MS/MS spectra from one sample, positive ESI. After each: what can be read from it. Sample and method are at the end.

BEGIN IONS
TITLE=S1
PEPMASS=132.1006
69.0702 12 C5H9+
71.0721 3
73.0654 2
86.0957 100 C5H12N+
87.0985 12
END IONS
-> Tentatively Leucine, CC(C)CC(N)C(=O)O or a related isomer (C6H13NO2, [M+H]+). Likely class: Carboxylic acids and derivatives. Eluted at 0.4 min.
Candidates for C6H13NO2 [M+H]+, with the chance of each: Leucine, CC(C)CC(N)C(=O)O (0.61) | Isoleucine, CCC(C)C(N)C(=O)O (0.05) | other (0.34)

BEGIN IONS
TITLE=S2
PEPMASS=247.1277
72.0805 31 C4H10N+
84.0440 100 C4H6NO+
85.0480 5
102.0540 6 C4H8NO2+
118.0853 13 C5H12NO2+
130.0490 21 C5H8NO3+
137.1071 5 C8H13N2+
138.0893 10 C8H12NO+
156.1001 23 C8H14NO2+
157.1033 2
183.1113 4
184.0955 74 C9H14NO3+
185.0997 6
230.1008 9 C10H16NO5+
END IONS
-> Tentatively gamma-glutamylvaline, CC(C)C(NC(=O)CCC(N)C(=O)O)C(=O)O (C10H18N2O5, [M+H]+). Likely class: Carboxylic acids and derivatives. Eluted at 0.5 min.
Candidates for C10H18N2O5 [M+H]+, with the chance of each: gamma-glutamylvaline, CC(C)C(NC(=O)CCC(N)C(=O)O)C(=O)O (0.56) | 2-amino-5-[[(1S)-1-carboxybutyl]amino]-5-oxopentanoic acid, CCCC(NC(=O)CCC(N)C(=O)O)C(=O)O (0.04) | H-glu-val-oh, CC(C)C(NC(=O)C(N)CCC(=O)O)C(=O)O (0.03) | other (0.37)

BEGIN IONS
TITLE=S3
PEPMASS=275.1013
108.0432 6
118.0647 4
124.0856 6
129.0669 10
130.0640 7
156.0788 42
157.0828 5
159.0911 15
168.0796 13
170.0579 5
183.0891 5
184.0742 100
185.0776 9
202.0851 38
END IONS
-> Candidate ion formulas, none certain: C14H15N2O4+ 0.67. The first would be C14H14N2O4 as [M+H]+. If C14H15N2O4+: peaks explained: 202.0851 C12H12NO2+, 184.0742 C12H10NO+, 183.0891 C12H11N2+, 170.0579 C11H8NO+, 168.0796 C12H10N+, 159.0911 C10H11N2+, 156.0788 C11H10N+, 130.0640 C9H8N+, 118.0647 C8H8N+, 108.0432 C6H6NO+. Eluted at 3.0 min.

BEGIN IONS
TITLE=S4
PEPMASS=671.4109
126.0536 9 C6H8NO2+
217.1313 7 C13H17N2O+
245.1309 14
279.1686 8 C15H23N2O3+
342.1762 5
376.2223 25
377.2294 6
473.2766 100 C25H37N4O5+
474.2814 24
475.2812 6
END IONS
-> Tentatively CC(C)CC(NC(=O)C(Cc1ccccc1)NC(=O)C1CCCN1C(=O)C1CCCN1C(=O)C(NC(=O)C(N)C(C)C)C(C)C)C(=O)O or a related isomer (C35H54N6O7, [M+H]+). Likely class: Polypeptides. Eluted at 4.5 min.
Candidates for C35H54N6O7 [M+H]+, with the chance of each: CC(C)CC(NC(=O)C(Cc1ccccc1)NC(=O)C1CCCN1C(=O)C1CCCN1C(=O)C(NC(=O)C(N)C(C)C)C(C)C)C(=O)O (0.58) | CCC(C)C(NC(=O)C(Cc1ccccc1)NC(=O)C1CCCN1C(=O)C1CCCN1C(=O)C(NC(=O)C(N)C(C)C)C(C)C)C(=O)O (in silico) (0.05) | other (0.37)

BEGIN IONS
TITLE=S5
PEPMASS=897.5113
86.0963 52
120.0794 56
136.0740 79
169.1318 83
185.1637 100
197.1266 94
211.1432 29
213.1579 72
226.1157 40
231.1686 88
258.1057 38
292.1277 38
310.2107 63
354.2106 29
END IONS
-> Low-mass fragments fit 86.0963 C5H12N+. Often a marker: 86.0963 (leucine or isoleucine immonium); isomers are possible. Eluted at 5.2 min.

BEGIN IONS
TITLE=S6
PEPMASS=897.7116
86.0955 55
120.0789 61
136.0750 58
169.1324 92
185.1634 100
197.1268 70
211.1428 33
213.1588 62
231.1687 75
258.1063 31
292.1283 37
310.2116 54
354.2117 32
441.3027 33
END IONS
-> Low-mass fragments fit 86.0955 C5H12N+. Often a marker: 86.0955 (leucine or isoleucine immonium); isomers are possible. Eluted at 5.2 min.

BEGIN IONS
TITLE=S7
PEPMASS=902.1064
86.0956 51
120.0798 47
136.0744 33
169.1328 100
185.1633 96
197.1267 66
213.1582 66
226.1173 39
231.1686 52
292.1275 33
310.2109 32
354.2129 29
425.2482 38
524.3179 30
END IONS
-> Low-mass fragments fit 86.0956 C5H12N+. Often a marker: 86.0956 (leucine or isoleucine immonium); isomers are possible. Eluted at 5.2 min.

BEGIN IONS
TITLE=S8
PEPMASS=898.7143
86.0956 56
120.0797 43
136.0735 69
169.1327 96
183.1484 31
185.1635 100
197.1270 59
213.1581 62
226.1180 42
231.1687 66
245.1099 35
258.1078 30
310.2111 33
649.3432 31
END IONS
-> Low-mass fragments fit 86.0956 C5H12N+. Often a marker: 86.0956 (leucine or isoleucine immonium); isomers are possible. Eluted at 5.3 min.

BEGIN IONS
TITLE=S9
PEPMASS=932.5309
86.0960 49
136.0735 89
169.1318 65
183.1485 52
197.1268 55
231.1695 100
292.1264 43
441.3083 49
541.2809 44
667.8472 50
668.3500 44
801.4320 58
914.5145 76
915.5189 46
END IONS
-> Neutral losses: H2O to 914.5145. Low-mass fragments fit 86.0960 C5H12N+. Often a marker: 86.0960 (leucine or isoleucine immonium); isomers are possible. Eluted at 5.5 min.

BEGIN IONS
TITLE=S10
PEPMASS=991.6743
104.1053 12 C5H14NO+
184.0715 8 C5H15NO4P+
478.3255 5
496.3404 100
497.3463 24
518.3187 12
991.6788 9
END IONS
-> Ion formula probably C48H101N2O14P2+. Likely class: Glycerophospholipids. Eluted at 7.0 min.

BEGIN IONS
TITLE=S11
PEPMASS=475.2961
251.0457 100
252.0468 17
307.1093 91 C16H20O4P+
308.1121 29
363.1721 72 C20H28O4P+
364.1752 15
365.1691 5
419.2415 8
420.2362 5
END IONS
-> Likely formula C28H43O4P ([M+H]+, ion C28H44O4P+). Likely class: Organic phosphoric acids and derivatives. Eluted at 8.2 min.
Candidates for C28H43O4P [M+H]+, with the chance of each: bis(2,4-ditert-butylphenyl) hydrogen phosphate, CC(C)(C)c1ccc(OP(=O)(O)Oc2ccc(C(C)(C)C)cc2C(C)(C)C)c(C(C)(C)C)c1 (0.30) | bis(2,6-ditert-butylphenyl) hydrogen phosphate, CC(C)(C)c1cccc(C(C)(C)C)c1OP(=O)(O)Oc1c(C(C)(C)C)cccc1C(C)(C)C (0.07) | CC(C)(C)CC(C)(C)c1ccc(OP(=O)(O)Oc2ccc(C(C)(C)CC(C)(C)C)cc2)cc1 (0.04) | bis(3,5-ditert-butylphenyl) hydrogen phosphate, CC(C)(C)c1cc(OP(=O)(O)Oc2cc(C(C)(C)C)cc(C(C)(C)C)c2)cc(C(C)(C)C)c1 (0.03) | other (0.56)

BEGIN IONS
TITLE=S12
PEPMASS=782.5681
86.0953 2
146.9804 15
184.0720 100 C5H15NO4P+
185.0742 6
575.5020 7 C37H67O4+
576.5090 3
597.4852 11
598.4901 5
601.5188 6 C39H69O4+
721.4786 12
722.4761 5
780.5538 18
782.5651 10 C44H81NO8P+ (precursor)
END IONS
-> Ion formula probably C44H81NO8P+. Likely class: Glycerophospholipids. Eluted at 8.2 min.

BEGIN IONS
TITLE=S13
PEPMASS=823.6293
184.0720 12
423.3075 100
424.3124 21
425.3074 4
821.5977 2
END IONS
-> Ion formula probably C46H88NaO10+. Eluted at 9.4 min.

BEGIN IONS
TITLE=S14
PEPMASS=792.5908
81.0693 4
184.0722 92
185.0759 8
265.2493 4 C18H33O+
339.2863 4
350.2703 4
352.2835 5 C21H38NO3+
603.5342 37 C39H71O4+
604.5390 100
605.5413 31
606.5429 6
653.5500 6
664.6227 4
792.5880 13 C46H83NO7P+ (precursor)
END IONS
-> Likely formula C46H82NO7P ([M+H]+, ion C46H83NO7P+). Likely class: Glycerophospholipids. Eluted at 9.7 min.

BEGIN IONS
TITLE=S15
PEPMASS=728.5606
184.0719 100 C5H15NO4P+
185.0744 4
265.2503 2
339.2891 21
340.2926 5
390.2744 3
587.5417 2
591.5349 17 C38H71O4+
592.5397 4
END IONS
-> Ion formula C41H79NO7P+; adduct and structure open. Likely class: Glycerophospholipids. A better scan would help confirm this. Eluted at 10.1 min.

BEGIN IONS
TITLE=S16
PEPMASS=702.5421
95.0849 8 C7H11+
184.0719 53 C5H15NO4P+
252.2661 8 C17H34N+
264.2672 63 C18H34N+
265.2527 11 C18H33O+
279.2674 9 C19H35O+
282.2749 13 C18H36NO+
337.2708 18 C21H37O3+
339.2889 100 C21H39O3+
340.2911 23
364.2595 16
397.3281 10 C24H45O4+
520.5069 9 C34H66NO2+
577.5165 11 C37H69O4+
END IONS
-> Ion formula probably C39H77NO7P+. Likely class: Glycerophospholipids. Eluted at 10.4 min.

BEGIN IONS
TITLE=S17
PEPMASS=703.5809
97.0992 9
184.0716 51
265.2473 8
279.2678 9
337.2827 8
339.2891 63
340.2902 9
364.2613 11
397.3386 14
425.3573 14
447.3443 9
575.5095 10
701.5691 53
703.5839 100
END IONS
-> Low-mass fragments fit 97.0992 C7H13+. Eluted at 10.7 min.

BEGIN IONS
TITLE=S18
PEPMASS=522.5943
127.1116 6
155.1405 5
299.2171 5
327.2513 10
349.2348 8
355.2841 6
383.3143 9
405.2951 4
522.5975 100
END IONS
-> Ion formula probably C36H76N+. A better scan would help confirm this. Eluted at 10.7 min.

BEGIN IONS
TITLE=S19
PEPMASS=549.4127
127.1109 3 C8H15O+
155.1422 6 C10H19O+
271.1897 6 C15H27O4+
298.3440 7
299.2208 14 C17H31O4+
300.2228 3
321.2020 8 C17H30NaO4+
327.2528 4 C19H35O4+
355.2842 10 C21H39O4+
377.2625 3 C21H38NaO4+
439.3786 17 C27H51O4+
440.3801 5
461.3585 7
549.4122 100 C31H58NaO6+ (precursor)
END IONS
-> Ion formula probably C31H58NaO6+. Eluted at 11.3 min.

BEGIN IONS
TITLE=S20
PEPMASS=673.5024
293.2134 3
319.2256 18
320.2289 3
321.2439 2
355.2826 8
445.2929 5 C25H42NaO5+
448.3123 3
535.4312 5
536.4444 3
575.4991 4
585.4547 11
586.4556 4
587.4507 3
673.5025 100 C39H70NaO7+ (precursor)
END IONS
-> Ion formula probably C39H70NaO7+. Eluted at 11.3 min.

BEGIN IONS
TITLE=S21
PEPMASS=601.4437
95.0846 3 C7H11+
155.1441 4
299.2207 10 C17H31O4+
300.2185 3
321.2028 5
407.3133 4
409.3274 3
429.2993 5
491.4100 13 C31H55O4+
492.4172 4
513.3897 4
514.3960 2
535.4282 2
601.4440 100 C35H62NaO6+ (precursor)
END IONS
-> Ion formula probably C35H62NaO6+. Eluted at 11.4 min.

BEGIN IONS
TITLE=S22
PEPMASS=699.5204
289.1771 4
317.2046 25 C18H30NaO3+
318.2142 7
319.2061 3
383.3154 10 C23H43O4+
421.2924 3
443.2776 12 C25H40NaO5+
444.2746 5
445.2819 3
563.4280 4
611.4640 11
612.4724 3
613.4690 3
699.5186 100 C41H72NaO7+ (precursor)
END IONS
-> Ion formula probably C41H72NaO7+. Eluted at 11.5 min.

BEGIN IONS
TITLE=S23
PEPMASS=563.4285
155.1413 7 C10H19O+
209.1134 6
282.2750 6
285.2048 5 C16H29O4+
299.2200 15
310.3096 9
355.2810 5
369.2991 8 C22H41O4+
453.3919 19
454.3860 6
475.3757 10
560.5117 9
561.4037 5
563.4265 100 C32H60NaO6+ (precursor)
END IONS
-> Ion formula probably C32H60NaO6+. Eluted at 11.5 min.

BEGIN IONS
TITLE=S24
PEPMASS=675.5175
293.2076 15
294.2100 3
321.2393 3
355.2845 1 C21H39O4+
383.3129 4
397.2945 2 C23H41O5+
405.2970 2
419.2762 10 C23H40NaO5+
420.2783 2
421.2915 2
565.4808 2
587.4641 9
588.4661 3
675.5176 100 C39H72NaO7+ (precursor)
END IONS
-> Ion formula probably C39H72NaO7+. Eluted at 11.6 min.

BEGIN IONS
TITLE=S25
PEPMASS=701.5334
293.2078 11
294.2115 2
319.2260 2 C20H31O3+
321.2373 1
397.2922 2
409.3305 4 C25H45O4+
419.2773 7
420.2776 3
421.2898 1
613.4802 6
614.4800 2
615.5015 1
699.5172 5
701.5334 100 C41H74NaO7+ (precursor)
END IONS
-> Ion formula probably C41H74NaO7+. Eluted at 11.7 min.

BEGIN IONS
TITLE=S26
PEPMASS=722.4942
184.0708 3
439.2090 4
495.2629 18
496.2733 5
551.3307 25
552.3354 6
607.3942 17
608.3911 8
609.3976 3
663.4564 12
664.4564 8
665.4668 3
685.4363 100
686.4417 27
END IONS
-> Candidate ion formulas, none certain: C37H73NO10P+ 0.16. Eluted at 11.8 min.

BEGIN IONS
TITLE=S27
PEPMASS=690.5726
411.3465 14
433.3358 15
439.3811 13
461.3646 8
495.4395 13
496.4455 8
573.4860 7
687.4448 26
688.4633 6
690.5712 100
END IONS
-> Ion formula probably C41H78NaO6+. What was isolated is the M+1 isotope of that ion. Eluted at 11.8 min.

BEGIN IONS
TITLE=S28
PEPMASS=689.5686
383.3082 3
411.3442 7
433.3310 5
434.3375 3
439.3757 5
461.3557 3 C27H50NaO4+
467.4160 3 C31H56NaO+
489.3923 4 C29H54NaO4+
495.4397 5
517.4236 4 C31H58NaO4+
545.4500 3 C33H62NaO4+
686.4395 20
687.4448 6
689.5696 100 C41H78NaO6+ (precursor)
END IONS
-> Ion formula C41H78NaO6+; adduct and structure open. Likely class: Glycerolipids. Eluted at 11.9 min.

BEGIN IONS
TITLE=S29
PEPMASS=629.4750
327.2535 9 C19H35O4+
349.2347 9
407.3126 5
429.2979 6 C25H42NaO4+
519.4403 7
520.4440 4
541.4247 5
563.4689 6 C35H63O5+
629.4773 100 C37H66NaO6+ (precursor)
END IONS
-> Ion formula probably C37H66NaO6+. Eluted at 11.9 min.

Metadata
Source given for the study: food metagenome
Instrument: maXis
Extract: ethanol-water (19:1)
Material: Parmiggiano Reggiano DOP 30 months
Method: C18 reverse phase UHPLC, maXis Impact HD, ESI positive, LC-MS/MS
Study: GFOP - Food - Italy - Italy plate1
Accession: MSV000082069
